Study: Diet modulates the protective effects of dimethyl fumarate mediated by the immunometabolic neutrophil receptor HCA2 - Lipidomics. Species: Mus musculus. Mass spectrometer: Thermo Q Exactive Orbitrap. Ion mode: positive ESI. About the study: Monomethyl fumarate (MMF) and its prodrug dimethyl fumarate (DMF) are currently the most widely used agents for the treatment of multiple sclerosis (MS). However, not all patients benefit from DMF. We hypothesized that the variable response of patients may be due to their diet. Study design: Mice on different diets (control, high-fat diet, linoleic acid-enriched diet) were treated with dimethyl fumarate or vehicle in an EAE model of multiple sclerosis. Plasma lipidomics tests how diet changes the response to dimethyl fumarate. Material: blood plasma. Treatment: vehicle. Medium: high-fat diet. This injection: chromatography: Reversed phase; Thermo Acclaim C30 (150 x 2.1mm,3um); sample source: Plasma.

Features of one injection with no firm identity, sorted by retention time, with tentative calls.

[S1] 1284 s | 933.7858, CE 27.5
67.0547 | 377 [C5H7+]; 69.0703 | 521 [C5H9+]; 71.0859 | 208 [C5H11+]; 81.0702 | 663 [C6H9+]; 82.0736 | 216; 83.0858 | 520 [C6H11+]; 95.0859 | 899 [C7H11+]; 96.0894 | 280; 97.1016 | 469 [C7H13+]; 98.1049 | 192; 109.1017 | 534 [C8H13+]; 110.1051 | 184; 111.1172 | 331 [C8H15+]; 121.1019 | 322 [C9H13+]; 123.1173 | 188 [C9H15+]; 135.1170 | 298 [C10H15+]; 265.2535 | 212 [C18H33O+]; 266.2575 | 231; 603.5345 | 255; 604.5394 | 634; 605.5441 | 467; 606.5461 | 443; 631.5601 | 219; 632.5693 | 479; 633.5762 | 999; 634.5797 | 948; 636.5934 | 222; 933.7927 | 770 [C59H106NaO6+ precursor]
Annotation: Ion formula C59H106NaO6+; adduct and structure open. This scan alone may not settle the call. (p = 0.90) The spectrum may be mixed.

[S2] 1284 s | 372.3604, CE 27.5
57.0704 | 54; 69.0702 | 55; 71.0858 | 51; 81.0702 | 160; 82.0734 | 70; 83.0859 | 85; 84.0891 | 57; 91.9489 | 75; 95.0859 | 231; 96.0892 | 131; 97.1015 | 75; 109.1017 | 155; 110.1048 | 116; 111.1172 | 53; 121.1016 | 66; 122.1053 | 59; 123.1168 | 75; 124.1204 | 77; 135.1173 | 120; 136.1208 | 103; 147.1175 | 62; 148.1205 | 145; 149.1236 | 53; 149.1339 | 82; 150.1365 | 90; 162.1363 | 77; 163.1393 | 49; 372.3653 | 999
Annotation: Fragments with one fitting formula: 149.1339 C11H17+, 147.1175 C11H15+, 135.1173 C10H15+, 121.1016 C9H13+, 111.1172 C8H15+, 109.1017 C8H13+, 97.1015 C7H13+, 95.0859 C7H11+, 83.0859 C6H11+, 81.0702 C6H9+, 71.0858 C5H11+, 69.0702 C5H9+, 57.0704 C4H9+.

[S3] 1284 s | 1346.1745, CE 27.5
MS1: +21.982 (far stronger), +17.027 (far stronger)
147.1183 | 229 [C11H15+]; 236.7682 | 255; 369.3529 | 999 [C27H45+]; 370.3568 | 356; 372.3819 | 238; 957.4357 | 277
Annotation: Probably CE 20:4, C47H76O2, as [2M+H]+. This ion alone may not settle the call. (p = 0.84)

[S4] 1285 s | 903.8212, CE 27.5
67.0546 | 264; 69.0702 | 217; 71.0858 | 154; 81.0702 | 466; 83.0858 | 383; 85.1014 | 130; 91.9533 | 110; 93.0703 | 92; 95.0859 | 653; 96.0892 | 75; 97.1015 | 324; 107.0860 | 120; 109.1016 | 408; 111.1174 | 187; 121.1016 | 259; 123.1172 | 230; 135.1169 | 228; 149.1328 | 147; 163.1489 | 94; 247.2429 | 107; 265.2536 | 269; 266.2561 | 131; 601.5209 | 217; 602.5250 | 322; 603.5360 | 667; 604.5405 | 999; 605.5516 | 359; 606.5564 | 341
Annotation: Best ion formula, uncertain: C57H108NO6+.

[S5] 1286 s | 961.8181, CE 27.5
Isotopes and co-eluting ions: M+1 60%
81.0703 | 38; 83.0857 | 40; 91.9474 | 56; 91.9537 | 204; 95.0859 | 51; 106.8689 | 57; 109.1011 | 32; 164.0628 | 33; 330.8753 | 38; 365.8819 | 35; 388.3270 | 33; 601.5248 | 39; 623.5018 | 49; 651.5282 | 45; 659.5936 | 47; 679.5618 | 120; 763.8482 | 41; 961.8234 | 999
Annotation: Ion formula C61H110NaO6+; adduct and structure open. This scan alone may not settle the call.

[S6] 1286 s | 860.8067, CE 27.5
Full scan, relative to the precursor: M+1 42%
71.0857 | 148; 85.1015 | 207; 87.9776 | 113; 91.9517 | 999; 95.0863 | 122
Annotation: Best ion formula, uncertain: C55H106NO5+. This scan alone may not settle the call. Much of the strong signal is not assigned to this ion.

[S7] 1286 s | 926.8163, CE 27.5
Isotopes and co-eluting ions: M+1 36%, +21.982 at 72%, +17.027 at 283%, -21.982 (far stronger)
67.0546 | 193 [C5H7+]; 81.0699 | 287 [C6H9+]; 91.9500 | 999; 95.0861 | 559 [C7H11+]; 97.1018 | 208 [C7H13+]; 105.0703 | 229 [C8H9+]; 109.1016 | 349 [C8H13+]; 121.1018 | 219 [C9H13+]; 123.1172 | 238 [C9H15+]; 195.1933 | 189; 276.1638 | 205; 306.1245 | 197; 379.2303 | 202; 610.3409 | 207
Annotation: Best ion formula, uncertain: C59H108NO6+. (p = 0.78)

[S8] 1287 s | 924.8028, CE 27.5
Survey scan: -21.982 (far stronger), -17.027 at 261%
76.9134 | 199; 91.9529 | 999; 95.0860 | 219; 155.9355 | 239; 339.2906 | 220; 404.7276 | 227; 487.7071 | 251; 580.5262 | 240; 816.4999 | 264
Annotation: Ion formula C57H107NNaO6+; adduct and structure open. This ion alone may not settle the call. Much of the strong signal is not assigned to this ion.

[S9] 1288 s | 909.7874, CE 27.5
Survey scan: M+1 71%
69.0700 | 34 [C5H9+]; 71.0858 | 44 [C5H11+]; 76.8970 | 35; 81.0702 | 47 [C6H9+]; 85.1017 | 41 [C6H13+]; 91.9527 | 104; 95.0858 | 86 [C7H11+]; 101.0879 | 61; 104.0554 | 30; 109.1017 | 59 [C8H13+]; 130.8678 | 30; 323.8322 | 37; 603.5327 | 127; 605.5518 | 171; 607.5642 | 61; 625.5176 | 147 [C39H70NaO4+]; 627.5289 | 128; 840.4870 | 48; 909.7916 | 999 [C57H106NaO6+ precursor]
Annotation: Likely formula C57H106O6 ([M+Na]+, ion C57H106NaO6+). (p = 0.89)

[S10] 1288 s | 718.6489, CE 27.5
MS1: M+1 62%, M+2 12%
57.0704 | 91 [C4H9+]; 69.0702 | 62 [C5H9+]; 71.0860 | 136 [C5H11+]; 81.0702 | 122 [C6H9+]; 83.0856 | 100 [C6H11+]; 85.1014 | 131 [C6H13+]; 91.9497 | 73; 95.0859 | 130 [C7H11+]; 97.1016 | 63 [C7H13+]; 109.1016 | 194 [C8H13+]; 111.1173 | 101 [C8H15+]; 121.1015 | 93 [C9H13+]; 123.1172 | 102 [C9H15+]; 135.1171 | 250 [C10H15+]; 147.1174 | 317 [C11H15+]; 149.1333 | 155 [C11H17+]; 161.1332 | 319 [C12H17+]; 175.1487 | 156 [C13H19+]; 189.1641 | 119 [C14H21+]; 203.1799 | 96 [C15H23+]; 215.1808 | 85 [C16H23+]; 217.1961 | 66 [C16H25+]; 229.1961 | 70 [C17H25+]; 243.2114 | 138 [C18H27+]; 257.2263 | 100 [C19H29+]; 287.2744 | 72 [C21H35+]; 370.3563 | 60; 397.3841 | 999 [C29H49+]
Annotation: [M+NH4]+ of C49H80O2; probably SE 29:1/20:4, CCC=CCC=CCC=CCC=CCCCCCCC(=O)OC1CCC2(C)C(=CCC3C2CCC2(C)C(C(C)CCC(CC)C(C)C)CCC32)C1 or a near isomer. (p = 0.79).
Chance of each structure for C49H80O2 [M+NH4]+: SE 29:1/20:4, CCC=CCC=CCC=CCC=CCCCCCCC(=O)OC1CCC2(C)C(=CCC3C2CCC2(C)C(C(C)CCC(CC)C(C)C)CCC32)C1: 44% | CCCCCC=CC=CC=CC=CCCCCCCCC(=O)OC1CCC2(C)C(=CCC3C2CCC2(C)C(C(C)CCC(C)C(C)C)CCC32)C1: 6% | CCCCCCCCCC=CC=CC=CC=CC=CC(=O)OCCC(CCC(C)C1CCC2C3CCC4CCCCC4(C)C3CCC12C)C(C)C: 3% | other: 47%

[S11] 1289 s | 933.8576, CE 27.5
67.0546 | 488 [C5H7+]; 69.0702 | 237 [C5H9+]; 71.0858 | 248 [C5H11+]; 81.0701 | 858 [C6H9+]; 83.0858 | 570 [C6H11+]; 85.1016 | 329 [C6H13+]; 91.9497 | 731; 91.9558 | 309; 95.0858 | 855 [C7H11+]; 96.0897 | 234; 97.1017 | 434 [C7H13+]; 109.1017 | 483 [C8H13+]; 110.1051 | 221; 111.1172 | 325 [C8H15+]; 121.1018 | 277 [C9H13+]; 123.1174 | 372 [C9H15+]; 149.1326 | 275 [C11H17+]; 266.2569 | 279; 540.6436 | 234; 602.5181 | 238; 603.5245 | 355; 604.5308 | 563 [C38H70NO4+]; 605.5447 | 300 [C34H73N2O6+]; 632.5688 | 392; 633.5777 | 999 [C36H77N2O6+]; 634.5792 | 825 [C40H76NO4+]; 635.5934 | 485; 636.5948 | 561 [C40H78NO4+]
Annotation: Best ion formula, uncertain: C58H113N2O6+. This ion alone may not settle the call. (p = 0.82)

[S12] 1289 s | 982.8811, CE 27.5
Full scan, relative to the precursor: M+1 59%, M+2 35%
69.0703 | 291 [C5H9+]; 71.0860 | 299 [C5H11+]; 81.0700 | 998 [C6H9+]; 83.0859 | 400 [C6H11+]; 91.9526 | 999; 93.0701 | 245 [C7H9+]; 95.0859 | 905 [C7H11+]; 97.1016 | 452 [C7H13+]; 109.1018 | 776 [C8H13+]; 111.1169 | 197 [C8H15+]; 119.0860 | 176 [C9H11+]; 121.1017 | 450 [C9H13+]; 123.1173 | 424 [C9H15+]; 131.0860 | 201 [C10H11+]; 135.1174 | 440 [C10H15+]; 137.1329 | 220 [C10H17+]; 149.1331 | 268 [C11H17+]; 161.1339 | 197 [C12H17+]; 182.8963 | 173; 265.2522 | 188 [C18H33O+]; 401.4635 | 150; 448.7722 | 154; 517.2386 | 156; 599.5010 | 464 [C39H67O4+]; 605.5511 | 276 [C39H73O4+]; 683.5887 | 302; 685.6090 | 833; 773.8992 | 203
Annotation: Ion formula C63H116NO6+; adduct and structure open. (p = 0.98)

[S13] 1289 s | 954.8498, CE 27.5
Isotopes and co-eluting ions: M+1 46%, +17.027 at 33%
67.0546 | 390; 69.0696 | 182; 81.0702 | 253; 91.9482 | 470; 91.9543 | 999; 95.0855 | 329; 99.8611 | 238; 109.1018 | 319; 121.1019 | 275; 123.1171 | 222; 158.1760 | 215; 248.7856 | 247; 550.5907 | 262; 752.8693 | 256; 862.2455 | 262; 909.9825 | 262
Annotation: Best ion formula, uncertain: C61H112NO6+. Much of the strong signal is not assigned to this ion.

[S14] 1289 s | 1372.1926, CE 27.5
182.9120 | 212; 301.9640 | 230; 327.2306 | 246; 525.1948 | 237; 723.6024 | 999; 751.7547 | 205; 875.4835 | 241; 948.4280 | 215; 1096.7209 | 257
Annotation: Best ion formula, uncertain: C94H156NaO4+. This ion alone may not settle the call. Much of the strong signal is not assigned to this ion.

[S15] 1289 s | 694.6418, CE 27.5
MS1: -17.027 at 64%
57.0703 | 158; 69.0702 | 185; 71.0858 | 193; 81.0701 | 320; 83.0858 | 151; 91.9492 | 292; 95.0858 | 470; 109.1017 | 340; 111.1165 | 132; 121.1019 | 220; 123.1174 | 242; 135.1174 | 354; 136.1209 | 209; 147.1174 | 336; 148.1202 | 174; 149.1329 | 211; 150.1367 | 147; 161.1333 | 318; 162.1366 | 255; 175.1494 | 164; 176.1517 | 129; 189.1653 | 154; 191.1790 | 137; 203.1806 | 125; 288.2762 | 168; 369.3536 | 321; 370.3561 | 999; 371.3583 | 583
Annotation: Best ion formula, uncertain: C47H82NO2+. The selected precursor is its M+2 isotope peak. (p = 0.68)

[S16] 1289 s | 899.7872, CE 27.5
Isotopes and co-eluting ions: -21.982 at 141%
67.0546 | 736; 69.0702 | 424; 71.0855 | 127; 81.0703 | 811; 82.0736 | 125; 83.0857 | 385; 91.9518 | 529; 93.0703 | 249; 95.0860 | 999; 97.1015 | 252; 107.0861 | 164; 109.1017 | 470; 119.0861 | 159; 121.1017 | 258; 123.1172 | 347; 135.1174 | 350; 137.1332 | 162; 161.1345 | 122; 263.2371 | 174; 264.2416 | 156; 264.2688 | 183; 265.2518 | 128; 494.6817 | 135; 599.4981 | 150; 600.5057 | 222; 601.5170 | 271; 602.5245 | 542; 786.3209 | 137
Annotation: Best ion formula, uncertain: C57H104NO6+.

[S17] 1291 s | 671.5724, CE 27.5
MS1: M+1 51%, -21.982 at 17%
82.9654 | 23; 83.0857 | 29; 91.9475 | 42; 91.9537 | 138; 95.0859 | 34; 109.1016 | 41 [C8H13+]; 135.1178 | 56 [C10H15+]; 147.1170 | 51 [C11H15+]; 161.1336 | 71 [C12H17+]; 303.2303 | 999 [C18H32NaO2+]; 369.3526 | 85; 551.7120 | 32; 671.5764 | 732 [C45H76NaO2+ precursor]
Annotation: A weak lead: CE 18:2, C45H76O2, [M+Na]+. (p = 0.56)

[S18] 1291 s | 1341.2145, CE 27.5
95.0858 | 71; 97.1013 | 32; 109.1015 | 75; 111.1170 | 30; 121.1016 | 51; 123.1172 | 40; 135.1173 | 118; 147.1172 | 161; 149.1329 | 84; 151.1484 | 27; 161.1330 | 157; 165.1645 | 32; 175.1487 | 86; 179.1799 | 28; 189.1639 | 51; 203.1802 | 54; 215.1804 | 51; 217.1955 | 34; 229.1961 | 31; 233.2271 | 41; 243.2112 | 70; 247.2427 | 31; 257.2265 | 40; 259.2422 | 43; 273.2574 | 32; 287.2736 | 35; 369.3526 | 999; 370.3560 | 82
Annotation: Fragments with one fitting formula: 161.1330 C12H17+, 149.1329 C11H17+, 147.1172 C11H15+, 135.1173 C10H15+, 121.1016 C9H13+, 109.1015 C8H13+, 95.0858 C7H11+.

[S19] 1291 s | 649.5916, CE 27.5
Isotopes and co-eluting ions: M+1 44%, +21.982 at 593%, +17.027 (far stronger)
67.0545 | 115 [C5H7+]; 69.0702 | 136 [C5H9+]; 81.0702 | 999 [C6H9+]; 83.0858 | 149 [C6H11+]; 93.0702 | 179 [C7H9+]; 95.0858 | 488 [C7H11+]; 97.1015 | 157 [C7H13+]; 107.0859 | 231 [C8H11+]; 109.1016 | 324 [C8H13+]; 111.1171 | 135 [C8H15+]; 119.0859 | 131 [C9H11+]; 121.1018 | 210 [C9H13+]; 123.1172 | 181 [C9H15+]; 133.1016 | 112 [C10H13+]; 135.1174 | 237 [C10H15+]; 137.1331 | 131 [C10H17+]; 147.1173 | 132 [C11H15+]; 149.1331 | 218 [C11H17+]; 161.1331 | 122 [C12H17+]; 163.1485 | 156 [C12H19+]; 205.1963 | 106 [C15H25+]; 333.2795 | 107 [C22H37O2+]; 347.2950 | 150 [C23H39O2+]; 361.3112 | 594 [C24H41O2+]; 369.3533 | 133 [C27H45+]; 373.3114 | 445 [C25H41O2+]; 387.3254 | 152 [C26H43O2+]; 649.5933 | 500 [C45H77O2+ precursor]
Annotation: A weak lead: CE 18:2, C45H76O2, [M+H]+. (p = 0.53)
